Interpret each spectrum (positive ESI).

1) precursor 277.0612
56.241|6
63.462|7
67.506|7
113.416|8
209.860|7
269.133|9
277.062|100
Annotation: Composition C8H18KN2O4S+; not identified further. This ion alone may not settle the call. Observed at 592 s. CE 50.

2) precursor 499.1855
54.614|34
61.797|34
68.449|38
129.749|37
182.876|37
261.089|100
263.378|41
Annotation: Composition C16H36N4NaO8S2+; not identified further. This ion alone may not settle the call. Some main peaks are unassigned, so the spectrum may be mixed. Observed at 594 s. CE 50.

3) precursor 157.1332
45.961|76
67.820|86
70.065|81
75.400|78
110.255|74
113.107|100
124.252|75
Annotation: Ion C8H17N2O+, likely [M+H]+ of C8H16N2O; structure open. Some main peaks are unassigned, so the spectrum may be mixed. Observed at 594 s. CE 50.

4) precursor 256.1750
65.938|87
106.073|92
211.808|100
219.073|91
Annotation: Ion formula probably C10H26NO6+. This ion alone may not settle the call. Some main peaks are unassigned, so the spectrum may be mixed. Observed at 594 s. CE 50.

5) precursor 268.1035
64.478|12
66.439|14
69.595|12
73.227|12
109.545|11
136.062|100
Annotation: Composition C10H14N5O4+; not identified further. A better scan would help confirm this. Confidence 0.95. Observed at 594 s. CE 50.
Chance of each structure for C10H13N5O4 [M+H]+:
- 0.12 2-(hydroxymethyl)-5-(2-imino-1H-purin-9-yl)oxolane-3,4-diol, N=c1nc2c(c[nH]1)ncn2C1OC(CO)C(O)C1O
- 0.05 Adenosine, Nc1ncnc2c1ncn2C1OC(CO)C(O)C1O
- 0.04 2-(6-aminopurin-9-yl)oxane-3,4,5-triol, Nc1ncnc2c1ncn2C1OCC(O)C(O)C1O
- 0.79 none of these
Peak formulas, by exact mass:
- m/z 136.062 C5H6N5+ (C5H8O4 lost)

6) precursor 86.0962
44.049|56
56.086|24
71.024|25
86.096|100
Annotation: Ion formula probably C5H12N+. Possibly formed in the source. Confidence 0.90. Observed at 594 s. CE 50.
Peak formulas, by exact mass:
- m/z 86.096 C5H12N+ (precursor)
- m/z 44.049 C2H6N+ (C3H6 lost)

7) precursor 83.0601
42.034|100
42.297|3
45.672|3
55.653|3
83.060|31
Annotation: Composition C4H7N2+; not identified further. A better scan would help confirm this. Confidence 0.98. Observed at 594 s. CE 50.
Peak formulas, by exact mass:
- m/z 83.060 C4H7N2+ (precursor)
- m/z 42.034 C2H4N+ (C2H3N lost)

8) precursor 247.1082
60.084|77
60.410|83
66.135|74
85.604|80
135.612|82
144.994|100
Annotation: Composition C8H20N2NaO3S+; not identified further. A better scan would help confirm this. Some main peaks are unassigned, so the spectrum may be mixed. Observed at 594 s. CE 50.

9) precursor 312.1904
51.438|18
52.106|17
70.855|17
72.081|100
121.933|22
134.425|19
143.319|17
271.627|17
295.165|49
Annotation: Ion formula probably C15H26N3O4+. A better scan would help confirm this. Confidence 0.87. Observed at 595 s. CE 50.
Peak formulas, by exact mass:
- m/z 295.165 C15H23N2O4+ (NH3 lost)
- m/z 72.081 C4H10N+

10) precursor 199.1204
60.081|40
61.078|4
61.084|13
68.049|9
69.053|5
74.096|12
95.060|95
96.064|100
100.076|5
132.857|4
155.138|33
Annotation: Small ions: 95.060 C5H7N2+, 74.096 C4H12N+, 68.049 C4H6N+, 60.081 C3H10N+. The spectrum may be mixed. Observed at 595 s. CE 50.

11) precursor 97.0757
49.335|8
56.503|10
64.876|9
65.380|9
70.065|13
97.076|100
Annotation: Composition C5H9N2+; not identified further. A better scan would help confirm this. Observed at 595 s. CE 50.

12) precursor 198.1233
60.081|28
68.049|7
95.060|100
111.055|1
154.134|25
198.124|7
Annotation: Likely Hercynine, C[N+](C)(C)C(Cc1cnc[nH]1)C(=O)[O-] (C9H15N3O2, [M+H]+). Likely class: Carboxylic acids and derivatives. Confidence 0.71. Observed at 595 s. CE 50.
Chance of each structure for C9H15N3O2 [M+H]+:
- 0.71 Hercynine, C[N+](C)(C)C(Cc1cnc[nH]1)C(=O)[O-]
- 0.29 none of these
Peak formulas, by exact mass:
- m/z 198.124 C9H16N3O2+ (precursor)
- m/z 154.134 C8H16N3+ (CO2 lost)
- m/z 95.060 C5H7N2+ (C4H9NO2 lost)
- m/z 68.049 C4H6N+ (C5H10N2O2 lost)
- m/z 60.081 C3H10N+ protonated trimethylamine

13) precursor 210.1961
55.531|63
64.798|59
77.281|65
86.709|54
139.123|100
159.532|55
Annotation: Composition C12H24N3+; not identified further. A better scan would help confirm this. Some main peaks are unassigned, so the spectrum may be mixed. Observed at 596 s. CE 50.

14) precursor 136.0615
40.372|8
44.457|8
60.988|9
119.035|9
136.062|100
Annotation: Composition C5H6N5+; not identified further. A better scan would help confirm this. Observed at 596 s. CE 50.

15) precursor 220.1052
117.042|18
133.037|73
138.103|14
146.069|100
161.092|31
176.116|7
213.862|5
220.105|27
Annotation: [M+Na]+ of C9H15N3O2; best candidate, uncertain: Hercynine, C[N+](C)(C)C(Cc1cnc[nH]1)C(=O)[O-]. Likely class: Carboxylic acids and derivatives. Confidence 0.58. Observed at 596 s. CE 50.
Chance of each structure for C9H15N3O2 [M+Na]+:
- 0.58 Hercynine, C[N+](C)(C)C(Cc1cnc[nH]1)C(=O)[O-]
- 0.42 none of these
Peak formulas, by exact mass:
- m/z 220.105 C9H15N3NaO2+ (precursor)
- m/z 176.116 C8H15N3Na+ (CO2 lost)
- m/z 146.069 C6H9N3Na+ (C3H6O2 lost)
- m/z 138.103 C7H12N3+ (C2H3NaO2 lost)
- m/z 133.037 C5H6N2NaO+ (C4H9NO lost)
- m/z 117.042 C5H6N2Na+ (C4H9NO2 lost)

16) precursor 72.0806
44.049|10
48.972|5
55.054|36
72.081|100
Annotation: Ion C4H10N+, likely [M+H]+ of C4H9N; structure open. Confidence 0.86. Observed at 596 s. CE 50.
Chance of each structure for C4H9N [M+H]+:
- 0.18 Pyrrolidine, C1CCNC1
- 0.82 none of these
Peak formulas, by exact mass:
- m/z 72.081 C4H10N+ (precursor)
- m/z 55.054 C4H7+ (NH3 lost)
- m/z 44.049 C2H6N+ (C2H4 lost)

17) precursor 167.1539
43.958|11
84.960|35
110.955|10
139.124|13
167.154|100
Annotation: Ion formula probably C10H19N2+. A better scan would help confirm this. Observed at 596 s. CE 50.

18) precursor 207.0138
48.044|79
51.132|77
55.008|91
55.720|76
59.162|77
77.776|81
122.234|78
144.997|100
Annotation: Ion formula probably C5H9KN2NaO3+. This ion alone may not settle the call. Some main peaks are unassigned, so the spectrum may be mixed. Observed at 597 s. CE 50.

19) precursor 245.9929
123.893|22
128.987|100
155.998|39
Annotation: Ion formula probably C5H3F2N3NaO5+. Confidence 0.60. Observed at 597 s. CE 50.
Peak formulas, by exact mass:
- m/z 155.998 C3HF2N3NaO+ (C2H2O4 lost)
- m/z 128.987 C2F2N2NaO+ (C3H3NO4 lost)

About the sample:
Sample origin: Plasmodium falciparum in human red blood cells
MS platform: Thermo Orbitrap Exploris 240
Material: red blood cells
Strain: PfD7-GFP
Dose: 41 µM
Time: 8 h
Health: infected
Sample metadata: chromatography: HILIC; Atlantis Premier BEH Z-HILIC (100 x 2.1mm, 1.7um)
Study: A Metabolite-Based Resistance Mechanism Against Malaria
